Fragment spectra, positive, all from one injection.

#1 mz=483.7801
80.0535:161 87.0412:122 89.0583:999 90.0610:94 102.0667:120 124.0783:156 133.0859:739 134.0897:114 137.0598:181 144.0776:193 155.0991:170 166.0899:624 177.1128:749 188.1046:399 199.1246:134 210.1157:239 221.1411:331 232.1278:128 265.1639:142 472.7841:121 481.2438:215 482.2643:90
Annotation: Small ions: 137.0598 C8H9O2+, 133.0859 C6H13O3+. Observed at 194 s.

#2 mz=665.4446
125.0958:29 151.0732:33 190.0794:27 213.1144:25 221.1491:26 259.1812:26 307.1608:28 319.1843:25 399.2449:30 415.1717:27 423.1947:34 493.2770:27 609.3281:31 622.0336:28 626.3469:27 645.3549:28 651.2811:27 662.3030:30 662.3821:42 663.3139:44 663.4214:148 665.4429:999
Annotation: Small ions: 125.0958 C8H13O+. Observed at 292 s.

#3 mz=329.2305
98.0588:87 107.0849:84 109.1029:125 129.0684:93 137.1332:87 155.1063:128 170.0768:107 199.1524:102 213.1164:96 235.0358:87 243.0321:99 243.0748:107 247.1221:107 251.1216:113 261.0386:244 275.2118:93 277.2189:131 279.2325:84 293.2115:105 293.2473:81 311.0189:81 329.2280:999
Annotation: Small ions: 155.1063 C9H15O2+, 107.0849 C8H11+. Observed at 296 s.

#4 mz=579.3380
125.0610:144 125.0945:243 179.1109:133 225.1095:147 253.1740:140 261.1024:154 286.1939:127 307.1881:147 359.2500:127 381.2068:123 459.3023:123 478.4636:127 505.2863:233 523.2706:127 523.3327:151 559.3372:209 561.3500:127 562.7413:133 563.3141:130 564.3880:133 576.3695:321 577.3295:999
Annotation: Unassigned. Observed at 244 s.

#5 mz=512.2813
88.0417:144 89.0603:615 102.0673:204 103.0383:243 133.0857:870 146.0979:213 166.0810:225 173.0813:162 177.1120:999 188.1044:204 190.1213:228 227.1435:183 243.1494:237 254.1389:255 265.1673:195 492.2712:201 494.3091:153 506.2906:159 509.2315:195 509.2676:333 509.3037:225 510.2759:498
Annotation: Small ions: 133.0857 C6H13O3+, 103.0383 C4H7O3+, 89.0603 C4H9O2+. Observed at 198 s.

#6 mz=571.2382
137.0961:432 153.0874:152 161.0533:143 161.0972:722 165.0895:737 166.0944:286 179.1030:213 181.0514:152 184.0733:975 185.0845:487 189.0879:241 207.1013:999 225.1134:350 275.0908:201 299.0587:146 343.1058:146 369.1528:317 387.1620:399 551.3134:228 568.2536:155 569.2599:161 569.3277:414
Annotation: Small ions: 137.0961 C9H13O+. Observed at 209 s.

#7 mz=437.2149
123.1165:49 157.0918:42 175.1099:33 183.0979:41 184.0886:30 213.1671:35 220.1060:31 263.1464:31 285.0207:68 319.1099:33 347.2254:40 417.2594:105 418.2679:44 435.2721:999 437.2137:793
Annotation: Ion formula probably C21H34NaO8+. This ion alone may not settle the call. Much of the strong signal is not assigned to this ion. Observed at 241 s.

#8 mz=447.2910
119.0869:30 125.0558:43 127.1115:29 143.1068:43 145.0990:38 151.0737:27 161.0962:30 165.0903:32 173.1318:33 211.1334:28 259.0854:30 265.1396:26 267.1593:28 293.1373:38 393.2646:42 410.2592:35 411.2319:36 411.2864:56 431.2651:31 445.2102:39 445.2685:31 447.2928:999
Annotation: Ion formula probably C21H44NaO8+. This ion alone may not settle the call. Observed at 230 s.

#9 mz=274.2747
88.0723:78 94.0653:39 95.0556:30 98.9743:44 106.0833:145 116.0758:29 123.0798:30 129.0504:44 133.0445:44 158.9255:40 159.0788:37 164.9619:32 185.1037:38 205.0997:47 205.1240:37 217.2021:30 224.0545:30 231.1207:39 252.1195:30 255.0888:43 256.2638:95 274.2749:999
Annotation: Ion formula probably C16H36NO2+. Observed at 276 s.

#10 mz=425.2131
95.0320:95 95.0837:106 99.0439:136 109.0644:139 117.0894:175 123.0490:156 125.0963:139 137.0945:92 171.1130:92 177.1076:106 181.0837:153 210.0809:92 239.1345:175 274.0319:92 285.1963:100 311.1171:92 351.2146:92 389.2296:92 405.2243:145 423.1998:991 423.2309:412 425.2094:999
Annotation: Small ions: 125.0963 C8H13O+, 109.0644 C7H9O+, 99.0439 C5H7O2+. Observed at 223 s.

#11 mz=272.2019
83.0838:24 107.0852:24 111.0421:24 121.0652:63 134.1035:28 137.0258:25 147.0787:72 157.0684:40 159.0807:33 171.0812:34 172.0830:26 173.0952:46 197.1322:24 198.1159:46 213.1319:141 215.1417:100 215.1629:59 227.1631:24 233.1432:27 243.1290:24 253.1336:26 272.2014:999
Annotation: Ion formula probably C18H26NO+. Observed at 203 s.

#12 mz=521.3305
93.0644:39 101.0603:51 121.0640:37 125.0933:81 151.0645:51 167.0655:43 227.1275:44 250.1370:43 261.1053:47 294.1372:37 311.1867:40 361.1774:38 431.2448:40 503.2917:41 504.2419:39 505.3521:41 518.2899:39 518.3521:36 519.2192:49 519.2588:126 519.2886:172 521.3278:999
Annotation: Small ions: 101.0603 C5H9O2+. Observed at 225 s.

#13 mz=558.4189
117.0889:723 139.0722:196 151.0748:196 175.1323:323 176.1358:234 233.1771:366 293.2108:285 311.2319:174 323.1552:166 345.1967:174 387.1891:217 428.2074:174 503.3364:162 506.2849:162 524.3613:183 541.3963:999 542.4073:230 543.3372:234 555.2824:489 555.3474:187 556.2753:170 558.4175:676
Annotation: Ion formula probably C27H60NO10+. This scan alone may not settle the call. Much of the strong signal is not assigned to this ion. Observed at 269 s.

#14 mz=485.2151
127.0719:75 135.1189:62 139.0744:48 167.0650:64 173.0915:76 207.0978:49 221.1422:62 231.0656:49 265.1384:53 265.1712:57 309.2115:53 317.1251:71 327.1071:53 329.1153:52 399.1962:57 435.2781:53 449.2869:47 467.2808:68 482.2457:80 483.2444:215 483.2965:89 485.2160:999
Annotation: Ion formula probably C25H34NaO8+. This scan alone may not settle the call. Observed at 214 s.

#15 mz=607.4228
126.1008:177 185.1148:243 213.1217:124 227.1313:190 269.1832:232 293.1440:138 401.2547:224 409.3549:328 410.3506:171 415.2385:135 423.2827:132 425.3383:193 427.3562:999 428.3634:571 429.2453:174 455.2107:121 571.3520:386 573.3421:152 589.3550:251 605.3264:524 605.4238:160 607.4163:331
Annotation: Ion formula probably C35H59O8+. This scan alone may not settle the call. Observed at 310 s.

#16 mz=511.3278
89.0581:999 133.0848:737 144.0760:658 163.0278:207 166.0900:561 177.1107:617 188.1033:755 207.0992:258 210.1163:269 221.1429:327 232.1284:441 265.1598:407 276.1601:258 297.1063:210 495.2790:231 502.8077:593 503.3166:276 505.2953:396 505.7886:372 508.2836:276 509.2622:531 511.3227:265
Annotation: Small ions: 144.0760 C5H10N3O2+. Observed at 197 s.

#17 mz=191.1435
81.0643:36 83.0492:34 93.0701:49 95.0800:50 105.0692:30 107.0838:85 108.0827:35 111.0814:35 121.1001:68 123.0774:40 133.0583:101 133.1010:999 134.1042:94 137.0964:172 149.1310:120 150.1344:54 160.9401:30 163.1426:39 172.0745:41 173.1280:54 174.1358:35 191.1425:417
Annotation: Ion formula C13H19O+; adduct and structure open. This scan alone may not settle the call. Confidence 0.98. Observed at 203 s.
Peak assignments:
- 191.1425: precursor
- 137.0964: C9H13O+ (C4H6 lost)
- 133.1010: C10H13+ (C3H6O lost)
- 121.1001: C9H13+ (C4H6O lost)
- 93.0701: C7H9+ (C6H10O lost)

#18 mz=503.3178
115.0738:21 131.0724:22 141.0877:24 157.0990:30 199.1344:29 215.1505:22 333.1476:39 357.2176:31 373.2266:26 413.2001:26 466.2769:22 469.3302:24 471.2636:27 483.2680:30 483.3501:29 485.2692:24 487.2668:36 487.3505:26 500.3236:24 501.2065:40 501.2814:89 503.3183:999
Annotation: Precursor loses H2S to 469.3302. Observed at 258 s.

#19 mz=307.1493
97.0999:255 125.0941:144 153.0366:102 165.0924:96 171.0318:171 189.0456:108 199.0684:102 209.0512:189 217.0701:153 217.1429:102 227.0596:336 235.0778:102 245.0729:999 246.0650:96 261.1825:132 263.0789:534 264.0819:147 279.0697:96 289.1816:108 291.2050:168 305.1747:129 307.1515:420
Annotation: Unassigned. Observed at 299 s.

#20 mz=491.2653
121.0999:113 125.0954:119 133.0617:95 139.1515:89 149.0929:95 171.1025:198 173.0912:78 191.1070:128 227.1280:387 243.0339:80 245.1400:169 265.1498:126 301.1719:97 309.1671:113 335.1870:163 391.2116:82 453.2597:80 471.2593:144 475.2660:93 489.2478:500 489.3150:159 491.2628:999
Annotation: Precursor loses HF to 471.2593. Small ions: 173.0912 C7H13N2O3+. Observed at 247 s.

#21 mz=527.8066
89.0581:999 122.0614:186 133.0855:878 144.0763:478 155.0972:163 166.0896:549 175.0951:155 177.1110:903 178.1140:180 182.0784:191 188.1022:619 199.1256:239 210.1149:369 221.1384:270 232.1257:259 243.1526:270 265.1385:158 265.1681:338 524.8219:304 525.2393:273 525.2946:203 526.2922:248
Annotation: Small ions: 144.0763 C5H10N3O2+, 133.0855 C6H13O3+. Observed at 200 s.

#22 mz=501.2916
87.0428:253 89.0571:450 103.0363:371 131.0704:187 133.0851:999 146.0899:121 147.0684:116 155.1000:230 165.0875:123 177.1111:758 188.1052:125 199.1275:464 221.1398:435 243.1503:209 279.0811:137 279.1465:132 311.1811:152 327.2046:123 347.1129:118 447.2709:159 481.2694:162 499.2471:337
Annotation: Ion formula probably C22H45O12+. This scan alone may not settle the call. Much of the strong signal is not assigned to this ion. Observed at 198 s.
